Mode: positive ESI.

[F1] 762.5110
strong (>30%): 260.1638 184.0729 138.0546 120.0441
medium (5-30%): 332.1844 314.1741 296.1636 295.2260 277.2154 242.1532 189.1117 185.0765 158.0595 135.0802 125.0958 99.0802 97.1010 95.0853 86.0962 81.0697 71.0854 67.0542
Low-mass fragments fit 138.0546 C7H8NO2+, 135.0802 C9H11O+, 125.0958 C8H13O+, 99.0802 C6H11O+, 97.1010 C7H13+, 95.0853 C7H11+, 86.0962 C5H12N+, 81.0697 C6H9+, 71.0854 C5H11+, 67.0542 C5H7+. Formula: undetermined. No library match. tR 419 s.

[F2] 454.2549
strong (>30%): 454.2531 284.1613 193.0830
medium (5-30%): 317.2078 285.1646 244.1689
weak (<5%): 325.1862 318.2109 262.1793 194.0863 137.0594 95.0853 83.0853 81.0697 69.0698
Ion formula probably C25H37NNaO5+. A better scan would help confirm this. Estimated probability 0.79. tR 421 s.
Peak formulas, by exact mass: m/z 454.2531 C25H37NNaO5+ precursor; m/z 317.2078 C18H30NaO3+; m/z 284.1613 C16H23NNaO2+; m/z 244.1689 C16H22NO+; m/z 193.0830 C9H14NaO3+

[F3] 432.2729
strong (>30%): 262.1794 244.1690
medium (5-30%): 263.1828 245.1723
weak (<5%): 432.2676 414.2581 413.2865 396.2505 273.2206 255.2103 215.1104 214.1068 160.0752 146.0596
Likely formula C25H37NO5 ([M+H]+, ion C25H38NO5+). A better scan would help confirm this. Estimated probability 0.78. tR 421 s.
Peak formulas, by exact mass: m/z 262.1794 C16H24NO2+; m/z 244.1690 C16H22NO+

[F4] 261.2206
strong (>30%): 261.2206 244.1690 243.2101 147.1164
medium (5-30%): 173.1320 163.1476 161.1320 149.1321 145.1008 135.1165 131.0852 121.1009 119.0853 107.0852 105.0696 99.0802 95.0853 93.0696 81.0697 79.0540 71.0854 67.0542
The ion is C18H29O+. Class: Fatty Acyls. Estimated probability 1.00. tR 422 s.
Peak formulas, by exact mass: m/z 261.2206 C18H29O+ precursor; m/z 243.2101 C18H27+ (H2O lost); m/z 173.1320 C13H17+ (C5H12O lost); m/z 163.1476 C12H19+ (C6H10O lost); m/z 161.1320 C12H17+; m/z 149.1321 C11H17+; m/z 147.1164 C11H15+; m/z 145.1008 C11H13+; m/z 135.1165 C10H15+; m/z 131.0852 C10H11+; m/z 119.0853 C9H11+; m/z 107.0852 C8H11+; m/z 105.0696 C8H9+; m/z 99.0802 C6H11O+; m/z 95.0853 C7H11+; m/z 93.0696 C7H9+; m/z 81.0697 C6H9+; m/z 79.0540 C6H7+; m/z 71.0854 C5H11+; m/z 67.0542 C5H7+

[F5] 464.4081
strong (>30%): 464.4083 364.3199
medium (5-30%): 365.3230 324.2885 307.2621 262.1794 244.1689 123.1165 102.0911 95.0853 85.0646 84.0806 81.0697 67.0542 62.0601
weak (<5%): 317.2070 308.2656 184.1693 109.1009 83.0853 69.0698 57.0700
Likely formula C29H53NO3 ([M+H]+, ion C29H54NO3+). Class: Fatty Acyls. Estimated probability 0.81. tR 422 s.
Peak formulas, by exact mass: m/z 464.4083 C29H54NO3+ precursor; m/z 364.3199 C23H42NO2+; m/z 324.2885 C20H38NO2+; m/z 307.2621 C20H35O2+; m/z 244.1689 C16H22NO+; m/z 123.1165 C9H15+; m/z 109.1009 C8H13+; m/z 102.0911 C5H12NO+; m/z 95.0853 C7H11+; m/z 85.0646 C5H9O+; m/z 84.0806 C5H10N+; m/z 83.0853 C6H11+; m/z 81.0697 C6H9+; m/z 69.0698 C5H9+; m/z 67.0542 C5H7+; m/z 62.0601 C2H8NO+; m/z 57.0700 C4H9+
Chance of each structure for C29H53NO3 [M+H]+: CCCCCC=CCC=CCCCCCCCC(=O)OCCN1C(C)(C)CC(O)CC1(C)C (in silico): 0.20; something else: 0.80

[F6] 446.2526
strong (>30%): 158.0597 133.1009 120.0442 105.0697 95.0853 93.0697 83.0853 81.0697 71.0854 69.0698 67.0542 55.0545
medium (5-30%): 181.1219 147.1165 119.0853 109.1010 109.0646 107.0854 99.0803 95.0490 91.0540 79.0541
Ion formula probably C25H36NO6+. Estimated probability 0.78. tR 424 s.
Peak formulas, by exact mass: m/z 181.1219 C11H17O2+; m/z 158.0597 C10H8NO+; m/z 147.1165 C11H15+; m/z 120.0442 C7H6NO+; m/z 119.0853 C9H11+; m/z 109.1010 C8H13+; m/z 109.0646 C7H9O+; m/z 107.0854 C8H11+; m/z 105.0697 C8H9+; m/z 99.0803 C6H11O+; m/z 95.0853 C7H11+; m/z 95.0490 C6H7O+; m/z 93.0697 C7H9+; m/z 91.0540 C7H7+; m/z 83.0853 C6H11+; m/z 81.0697 C6H9+; m/z 79.0541 C6H7+; m/z 71.0854 C5H11+; m/z 69.0698 C5H9+; m/z 67.0542 C5H7+; m/z 55.0545 C4H7+

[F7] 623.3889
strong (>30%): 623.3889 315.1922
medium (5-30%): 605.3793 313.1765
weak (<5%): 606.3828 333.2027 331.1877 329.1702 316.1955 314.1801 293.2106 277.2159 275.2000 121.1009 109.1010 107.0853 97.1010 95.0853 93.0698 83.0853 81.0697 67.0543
Losses from the precursor: H2O to 605.3793. Low-mass fragments fit 95.0853 C7H11+, 81.0697 C6H9+. Formula: undetermined. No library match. tR 425 s.

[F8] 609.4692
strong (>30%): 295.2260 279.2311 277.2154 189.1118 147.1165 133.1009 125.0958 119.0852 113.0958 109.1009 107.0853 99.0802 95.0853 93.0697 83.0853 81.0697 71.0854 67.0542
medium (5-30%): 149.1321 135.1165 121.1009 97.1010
Low-mass fragments fit 149.1321 C11H17+, 147.1165 C11H15+, 135.1165 C10H15+, 125.0958 C8H13O+, 119.0852 C9H11+, 113.0958 C7H13O+, 109.1009 C8H13+, 107.0853 C8H11+, 99.0802 C6H11O+, 97.1010 C7H13+, 95.0853 C7H11+, 93.0697 C7H9+, 83.0853 C6H11+, 81.0697 C6H9+, 71.0854 C5H11+, 67.0542 C5H7+. Candidate ion formulas, none certain: C36H65O7+ 0.36. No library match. tR 426 s.

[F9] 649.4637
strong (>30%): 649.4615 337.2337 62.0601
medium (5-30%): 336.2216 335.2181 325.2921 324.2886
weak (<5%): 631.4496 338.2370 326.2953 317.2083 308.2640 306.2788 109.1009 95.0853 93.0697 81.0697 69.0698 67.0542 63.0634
Low-mass fragments fit 95.0853 C7H11+, 81.0697 C6H9+, 62.0601 C2H8NO+. Formula: undetermined. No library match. tR 428 s.

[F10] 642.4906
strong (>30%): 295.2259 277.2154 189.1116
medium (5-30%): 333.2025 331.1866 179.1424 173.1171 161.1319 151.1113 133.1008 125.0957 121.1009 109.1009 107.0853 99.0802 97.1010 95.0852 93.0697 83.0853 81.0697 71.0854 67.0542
Likely formula C36H64O8 ([M+NH4]+, ion C36H68NO8+). A better scan would help confirm this. Estimated probability 0.71. tR 430 s.
Peak formulas, by exact mass: m/z 295.2259 C18H31O3+; m/z 277.2154 C18H29O2+; m/z 189.1116 C9H17O4+; m/z 179.1424 C12H19O+; m/z 173.1171 C9H17O3+; m/z 161.1319 C12H17+; m/z 151.1113 C10H15O+; m/z 125.0957 C8H13O+; m/z 109.1009 C8H13+; m/z 107.0853 C8H11+; m/z 99.0802 C6H11O+; m/z 97.1010 C7H13+; m/z 95.0852 C7H11+; m/z 93.0697 C7H9+; m/z 83.0853 C6H11+; m/z 81.0697 C6H9+; m/z 71.0854 C5H11+; m/z 67.0542 C5H7+

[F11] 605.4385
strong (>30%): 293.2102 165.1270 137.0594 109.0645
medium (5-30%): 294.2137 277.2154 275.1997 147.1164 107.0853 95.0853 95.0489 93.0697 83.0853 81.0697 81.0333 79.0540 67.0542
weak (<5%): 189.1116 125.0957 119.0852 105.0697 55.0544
Ion formula probably C36H61O7+. A better scan would help confirm this. Estimated probability 0.71. tR 430 s.
Peak formulas, by exact mass: m/z 293.2102 C18H29O3+; m/z 277.2154 C18H29O2+; m/z 275.1997 C18H27O2+; m/z 165.1270 C11H17O+; m/z 147.1164 C11H15+; m/z 137.0594 C8H9O2+; m/z 125.0957 C8H13O+; m/z 109.0645 C7H9O+; m/z 107.0853 C8H11+; m/z 95.0853 C7H11+; m/z 95.0489 C6H7O+; m/z 93.0697 C7H9+; m/z 83.0853 C6H11+; m/z 81.0697 C6H9+; m/z 81.0333 C5H5O+; m/z 79.0540 C6H7+; m/z 67.0542 C5H7+

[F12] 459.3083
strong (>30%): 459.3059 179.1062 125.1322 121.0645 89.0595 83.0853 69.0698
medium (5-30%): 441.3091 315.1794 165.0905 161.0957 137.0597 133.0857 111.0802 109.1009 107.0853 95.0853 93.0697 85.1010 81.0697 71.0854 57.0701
Ion formula probably C28H43O5+. A better scan would help confirm this. Estimated probability 0.70. tR 432 s.
Peak formulas, by exact mass: m/z 459.3059 C28H43O5+ precursor; m/z 179.1062 C11H15O2+; m/z 165.0905 C10H13O2+; m/z 161.0957 C11H13O+; m/z 137.0597 C8H9O2+; m/z 125.1322 C9H17+; m/z 121.0645 C8H9O+; m/z 111.0802 C7H11O+; m/z 109.1009 C8H13+; m/z 107.0853 C8H11+; m/z 95.0853 C7H11+; m/z 93.0697 C7H9+; m/z 85.1010 C6H13+; m/z 83.0853 C6H11+; m/z 81.0697 C6H9+; m/z 71.0854 C5H11+; m/z 69.0698 C5H9+; m/z 57.0701 C4H9+

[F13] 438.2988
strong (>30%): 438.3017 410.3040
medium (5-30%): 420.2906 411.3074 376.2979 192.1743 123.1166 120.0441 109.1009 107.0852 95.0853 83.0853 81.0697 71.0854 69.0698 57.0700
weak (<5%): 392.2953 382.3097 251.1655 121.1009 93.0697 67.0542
The ion is C28H40NO3+. A better scan would help confirm this. Estimated probability 0.92. tR 432 s.
Peak formulas, by exact mass: m/z 438.3017 C28H40NO3+ precursor; m/z 410.3040 C27H40NO2+ (CO lost); m/z 382.3097 C26H40NO+ (C2O2 lost); m/z 376.2979 C27H38N+ (CH2O3 lost); m/z 192.1743 C13H22N+; m/z 123.1166 C9H15+; m/z 120.0441 C7H6NO+; m/z 109.1009 C8H13+; m/z 107.0852 C8H11+; m/z 95.0853 C7H11+; m/z 93.0697 C7H9+; m/z 83.0853 C6H11+; m/z 81.0697 C6H9+; m/z 71.0854 C5H11+; m/z 69.0698 C5H9+; m/z 67.0542 C5H7+; m/z 57.0700 C4H9+

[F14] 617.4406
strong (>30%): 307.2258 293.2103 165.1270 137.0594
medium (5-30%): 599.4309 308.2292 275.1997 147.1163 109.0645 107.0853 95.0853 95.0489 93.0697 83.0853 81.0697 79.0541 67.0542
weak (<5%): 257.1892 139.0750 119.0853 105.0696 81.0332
Likely formula C37H60O7 ([M+H]+, ion C37H61O7+). Estimated probability 0.81. tR 435 s.
Peak formulas, by exact mass: m/z 599.4309 C37H59O6+ (H2O lost); m/z 307.2258 C19H31O3+; m/z 293.2103 C18H29O3+; m/z 275.1997 C18H27O2+; m/z 165.1270 C11H17O+; m/z 147.1163 C11H15+; m/z 139.0750 C8H11O2+; m/z 137.0594 C8H9O2+; m/z 109.0645 C7H9O+; m/z 107.0853 C8H11+; m/z 105.0696 C8H9+; m/z 95.0853 C7H11+; m/z 95.0489 C6H7O+; m/z 93.0697 C7H9+; m/z 83.0853 C6H11+; m/z 81.0697 C6H9+; m/z 81.0332 C5H5O+; m/z 79.0541 C6H7+; m/z 67.0542 C5H7+

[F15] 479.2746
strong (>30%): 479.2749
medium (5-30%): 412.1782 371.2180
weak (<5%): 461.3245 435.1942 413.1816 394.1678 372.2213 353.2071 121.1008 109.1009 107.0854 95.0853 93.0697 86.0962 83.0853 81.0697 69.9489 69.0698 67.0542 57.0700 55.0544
Ion formula probably C28H40NaO5+. A better scan would help confirm this. Estimated probability 0.69. tR 435 s.
Peak formulas, by exact mass: m/z 479.2749 C28H40NaO5+ precursor; m/z 371.2180 C21H32NaO4+; m/z 353.2071 C21H30NaO3+; m/z 109.1009 C8H13+; m/z 107.0854 C8H11+; m/z 95.0853 C7H11+; m/z 93.0697 C7H9+; m/z 83.0853 C6H11+; m/z 81.0697 C6H9+; m/z 69.0698 C5H9+; m/z 67.0542 C5H7+; m/z 55.0544 C4H7+

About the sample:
Species: Alternaria
MS platform: Q Exactive
Study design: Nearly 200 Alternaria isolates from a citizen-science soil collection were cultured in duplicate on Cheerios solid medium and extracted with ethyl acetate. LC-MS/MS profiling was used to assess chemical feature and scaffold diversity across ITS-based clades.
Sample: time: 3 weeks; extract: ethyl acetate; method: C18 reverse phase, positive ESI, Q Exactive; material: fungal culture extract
Title: Chemical and Genetic Fungal Diversity
Tags: LCMS, ALTERNARIA
